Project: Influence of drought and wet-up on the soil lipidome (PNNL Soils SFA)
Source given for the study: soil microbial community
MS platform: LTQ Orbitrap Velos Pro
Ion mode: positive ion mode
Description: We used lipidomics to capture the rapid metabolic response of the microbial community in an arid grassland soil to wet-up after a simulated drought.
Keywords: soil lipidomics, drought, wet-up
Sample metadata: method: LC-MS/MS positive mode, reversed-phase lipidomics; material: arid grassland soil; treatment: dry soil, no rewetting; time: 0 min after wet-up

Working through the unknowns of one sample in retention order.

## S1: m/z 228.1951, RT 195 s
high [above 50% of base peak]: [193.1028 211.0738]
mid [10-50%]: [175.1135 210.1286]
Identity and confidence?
The ion is C13H26NO2+. This scan alone may not settle the call. Much of the strong signal is not assigned to this ion.

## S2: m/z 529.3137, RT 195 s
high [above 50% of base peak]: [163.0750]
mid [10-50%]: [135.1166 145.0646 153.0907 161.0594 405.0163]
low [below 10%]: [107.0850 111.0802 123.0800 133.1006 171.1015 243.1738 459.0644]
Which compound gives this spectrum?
Ranked ion formulas (unconfirmed): C31H45O7+ (score 0.76, explains 84%). If C31H45O7+: assigned ions: 243.1738 C17H23O+, 171.1015 C9H15O3+, 163.0750 C10H11O2+, 161.0594 C10H9O2+, 153.0907 C9H13O2+, 145.0646 C10H9O+, 135.1166 C10H15+, 133.1006 C10H13+, 123.0800 C8H11O+, 111.0802 C7H11O+, 107.0850 C8H11+.

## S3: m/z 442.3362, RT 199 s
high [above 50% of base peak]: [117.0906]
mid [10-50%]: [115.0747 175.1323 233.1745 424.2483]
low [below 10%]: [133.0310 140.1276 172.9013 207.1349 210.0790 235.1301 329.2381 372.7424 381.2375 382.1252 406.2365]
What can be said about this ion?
[M+NH4]+ of C21H44O8, probably PPG (7), CC(O)COC(C)COC(C)COC(C)COC(C)COC(C)COC(C)CO. Likely class: Organooxygen compounds.
Possible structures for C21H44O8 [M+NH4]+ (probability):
- 0.74 PPG (7), CC(O)COC(C)COC(C)COC(C)COC(C)COC(C)COC(C)CO
- 0.26 not listed
Peak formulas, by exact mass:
- m/z 233.1745 C12H25O4+
- m/z 175.1323 C9H19O3+
- m/z 117.0906 C6H13O2+
- m/z 115.0747 C6H11O2+
